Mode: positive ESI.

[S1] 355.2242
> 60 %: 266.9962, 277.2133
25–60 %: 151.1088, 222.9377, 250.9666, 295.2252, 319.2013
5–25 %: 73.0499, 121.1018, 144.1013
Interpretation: Small ions: 121.1018 C9H13+. Retention 1563 s.

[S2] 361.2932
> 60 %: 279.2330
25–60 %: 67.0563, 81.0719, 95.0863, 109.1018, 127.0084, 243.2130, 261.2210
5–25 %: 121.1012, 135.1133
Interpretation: Ion formula probably C20H41O5+. Retention 1553 s.

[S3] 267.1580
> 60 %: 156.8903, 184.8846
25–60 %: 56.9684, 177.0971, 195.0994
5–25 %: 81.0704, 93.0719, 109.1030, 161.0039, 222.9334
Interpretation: Small ions: 81.0704 C6H9+. Retention 1561 s.

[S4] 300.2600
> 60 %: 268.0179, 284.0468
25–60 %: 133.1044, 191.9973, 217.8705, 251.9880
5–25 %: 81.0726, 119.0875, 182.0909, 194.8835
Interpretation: Unassigned. Retention 1561 s.

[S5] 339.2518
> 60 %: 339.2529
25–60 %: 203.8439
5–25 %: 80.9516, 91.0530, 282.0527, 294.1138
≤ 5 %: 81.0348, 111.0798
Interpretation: Ion formula probably C20H35O4+. Retention 1557 s.

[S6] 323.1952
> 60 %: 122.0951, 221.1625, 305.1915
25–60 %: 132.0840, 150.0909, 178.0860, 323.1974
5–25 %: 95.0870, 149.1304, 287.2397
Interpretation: Unassigned. Retention 1555 s.

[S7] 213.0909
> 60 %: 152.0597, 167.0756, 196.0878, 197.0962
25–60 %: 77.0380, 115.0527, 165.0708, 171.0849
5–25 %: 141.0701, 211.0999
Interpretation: Ion C14H13O2+, likely [M+H]+ of C14H12O2; structure open. Some main peaks are unassigned, so the spectrum may be mixed. Retention 1551 s.

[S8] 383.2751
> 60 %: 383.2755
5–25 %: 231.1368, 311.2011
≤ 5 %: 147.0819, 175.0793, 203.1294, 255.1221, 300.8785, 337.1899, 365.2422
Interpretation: Not annotated. Retention 1550 s.

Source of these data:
Source given for the study: vinegar
Mass spectrometer: Agilent 5977B,  TripleTOF5600
Material: commercial vinegar
Project: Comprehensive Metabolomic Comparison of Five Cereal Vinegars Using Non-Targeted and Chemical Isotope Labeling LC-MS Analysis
Keywords: GC-MS, LC-MS
